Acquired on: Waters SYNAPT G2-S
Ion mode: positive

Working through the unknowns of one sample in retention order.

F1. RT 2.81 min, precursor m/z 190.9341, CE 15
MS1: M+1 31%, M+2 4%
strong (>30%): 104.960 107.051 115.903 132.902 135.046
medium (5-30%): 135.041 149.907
Likely inorganic or metal-containing ion. This scan alone may not settle the call.

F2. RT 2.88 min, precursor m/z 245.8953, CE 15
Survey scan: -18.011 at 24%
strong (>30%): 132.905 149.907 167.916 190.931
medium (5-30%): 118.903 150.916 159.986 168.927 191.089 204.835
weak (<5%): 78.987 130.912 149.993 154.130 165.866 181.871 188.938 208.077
Likely inorganic or metal-containing ion.

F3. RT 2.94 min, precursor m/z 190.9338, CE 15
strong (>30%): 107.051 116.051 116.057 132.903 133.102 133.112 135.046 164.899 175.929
Likely inorganic or metal-containing ion. This scan alone may not settle the call.

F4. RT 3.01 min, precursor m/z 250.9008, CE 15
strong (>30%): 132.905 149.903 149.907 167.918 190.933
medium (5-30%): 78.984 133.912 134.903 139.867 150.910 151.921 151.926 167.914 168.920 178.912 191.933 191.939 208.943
Likely inorganic or metal-containing ion. This scan alone may not settle the call. The spectrum may be mixed.

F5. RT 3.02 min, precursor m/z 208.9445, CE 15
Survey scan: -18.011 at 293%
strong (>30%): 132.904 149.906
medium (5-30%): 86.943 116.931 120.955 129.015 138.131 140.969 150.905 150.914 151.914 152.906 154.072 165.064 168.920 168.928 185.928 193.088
Likely inorganic or metal-containing ion. This scan alone may not settle the call.

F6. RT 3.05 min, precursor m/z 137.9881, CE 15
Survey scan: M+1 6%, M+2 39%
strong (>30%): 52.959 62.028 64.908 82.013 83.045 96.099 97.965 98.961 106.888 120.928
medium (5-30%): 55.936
Likely inorganic or metal-containing ion. This scan alone may not settle the call.

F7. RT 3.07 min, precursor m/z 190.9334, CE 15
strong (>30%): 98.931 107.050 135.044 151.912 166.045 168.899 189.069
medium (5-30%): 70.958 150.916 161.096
Likely inorganic or metal-containing ion. This scan alone may not settle the call.

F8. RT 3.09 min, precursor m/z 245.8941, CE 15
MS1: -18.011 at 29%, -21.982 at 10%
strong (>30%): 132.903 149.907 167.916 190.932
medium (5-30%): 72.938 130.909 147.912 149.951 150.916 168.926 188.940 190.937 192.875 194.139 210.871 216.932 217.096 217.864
Likely inorganic or metal-containing ion.

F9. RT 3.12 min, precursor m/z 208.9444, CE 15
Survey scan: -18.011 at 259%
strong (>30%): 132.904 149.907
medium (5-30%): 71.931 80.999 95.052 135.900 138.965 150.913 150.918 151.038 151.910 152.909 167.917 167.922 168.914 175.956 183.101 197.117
Likely inorganic or metal-containing ion. This scan alone may not settle the call.

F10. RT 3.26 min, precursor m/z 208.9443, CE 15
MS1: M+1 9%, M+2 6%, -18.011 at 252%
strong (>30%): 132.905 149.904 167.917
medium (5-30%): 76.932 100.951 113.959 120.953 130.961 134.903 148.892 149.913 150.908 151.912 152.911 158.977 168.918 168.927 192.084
Likely inorganic or metal-containing ion. This scan alone may not settle the call.

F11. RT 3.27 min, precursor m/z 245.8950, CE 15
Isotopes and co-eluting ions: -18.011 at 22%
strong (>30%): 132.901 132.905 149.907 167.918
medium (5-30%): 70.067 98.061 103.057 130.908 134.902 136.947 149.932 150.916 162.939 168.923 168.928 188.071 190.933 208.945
Likely inorganic or metal-containing ion. This scan alone may not settle the call.

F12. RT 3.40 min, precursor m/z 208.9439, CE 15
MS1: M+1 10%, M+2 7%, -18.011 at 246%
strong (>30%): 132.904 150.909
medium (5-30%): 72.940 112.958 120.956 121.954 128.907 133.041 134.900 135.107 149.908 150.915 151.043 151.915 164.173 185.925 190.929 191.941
Likely inorganic or metal-containing ion. This scan alone may not settle the call.

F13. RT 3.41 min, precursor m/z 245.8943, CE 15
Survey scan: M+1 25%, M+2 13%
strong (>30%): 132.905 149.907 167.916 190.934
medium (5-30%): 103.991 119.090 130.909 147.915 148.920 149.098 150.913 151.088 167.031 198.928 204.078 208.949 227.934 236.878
Likely inorganic or metal-containing ion.

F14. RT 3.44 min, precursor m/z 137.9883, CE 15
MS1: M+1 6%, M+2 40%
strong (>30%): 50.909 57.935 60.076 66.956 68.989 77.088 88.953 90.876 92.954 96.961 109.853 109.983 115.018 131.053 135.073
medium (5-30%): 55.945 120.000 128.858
Likely inorganic or metal-containing ion. This scan alone may not settle the call.

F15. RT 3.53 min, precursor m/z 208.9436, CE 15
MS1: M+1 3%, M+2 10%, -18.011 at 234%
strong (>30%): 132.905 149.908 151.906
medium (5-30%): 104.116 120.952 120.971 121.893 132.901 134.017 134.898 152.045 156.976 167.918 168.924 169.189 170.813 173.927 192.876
Likely inorganic or metal-containing ion. This scan alone may not settle the call.

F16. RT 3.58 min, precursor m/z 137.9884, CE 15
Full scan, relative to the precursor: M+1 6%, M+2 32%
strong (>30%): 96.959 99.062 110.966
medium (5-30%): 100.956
Likely inorganic or metal-containing ion. This scan alone may not settle the call.

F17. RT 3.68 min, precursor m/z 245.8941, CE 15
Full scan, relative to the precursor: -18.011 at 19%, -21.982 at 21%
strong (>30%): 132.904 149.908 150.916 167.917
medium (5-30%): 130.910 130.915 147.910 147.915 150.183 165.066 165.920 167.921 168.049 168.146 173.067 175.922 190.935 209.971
Likely inorganic or metal-containing ion.

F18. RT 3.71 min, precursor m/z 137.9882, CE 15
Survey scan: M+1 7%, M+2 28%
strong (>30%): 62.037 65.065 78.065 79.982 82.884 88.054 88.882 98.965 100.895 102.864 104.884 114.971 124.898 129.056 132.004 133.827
Likely inorganic or metal-containing ion. This scan alone may not settle the call.

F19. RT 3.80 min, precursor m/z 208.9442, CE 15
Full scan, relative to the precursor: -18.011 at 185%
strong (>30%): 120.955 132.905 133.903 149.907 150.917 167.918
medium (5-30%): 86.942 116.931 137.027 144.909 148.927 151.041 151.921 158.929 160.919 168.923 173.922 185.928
Likely inorganic or metal-containing ion.

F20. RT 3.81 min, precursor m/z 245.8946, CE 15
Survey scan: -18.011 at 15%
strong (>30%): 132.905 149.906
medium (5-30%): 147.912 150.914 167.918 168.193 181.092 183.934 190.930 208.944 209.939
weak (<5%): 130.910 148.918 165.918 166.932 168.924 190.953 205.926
Likely inorganic or metal-containing ion.

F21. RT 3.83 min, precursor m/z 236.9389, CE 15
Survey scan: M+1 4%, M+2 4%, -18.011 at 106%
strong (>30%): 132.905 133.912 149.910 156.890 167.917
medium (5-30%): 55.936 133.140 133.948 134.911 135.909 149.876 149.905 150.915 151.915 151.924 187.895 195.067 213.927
Likely inorganic or metal-containing ion. This scan alone may not settle the call.

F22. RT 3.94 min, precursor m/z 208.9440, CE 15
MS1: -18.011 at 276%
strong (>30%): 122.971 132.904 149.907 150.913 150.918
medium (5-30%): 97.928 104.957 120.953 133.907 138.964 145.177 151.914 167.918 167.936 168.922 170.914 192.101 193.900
Likely inorganic or metal-containing ion.

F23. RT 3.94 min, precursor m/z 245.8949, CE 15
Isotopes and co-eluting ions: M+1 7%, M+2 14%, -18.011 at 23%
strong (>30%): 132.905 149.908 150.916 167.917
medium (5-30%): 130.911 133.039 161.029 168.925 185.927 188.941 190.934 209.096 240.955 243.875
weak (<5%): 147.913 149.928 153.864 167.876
Likely inorganic or metal-containing ion.

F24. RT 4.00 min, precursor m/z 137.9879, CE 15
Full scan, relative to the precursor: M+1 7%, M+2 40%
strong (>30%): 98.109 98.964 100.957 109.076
Likely inorganic or metal-containing ion. This scan alone may not settle the call.

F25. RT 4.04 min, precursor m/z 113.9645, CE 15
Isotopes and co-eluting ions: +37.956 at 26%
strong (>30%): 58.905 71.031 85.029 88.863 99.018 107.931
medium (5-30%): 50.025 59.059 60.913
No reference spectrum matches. No formula scored well.
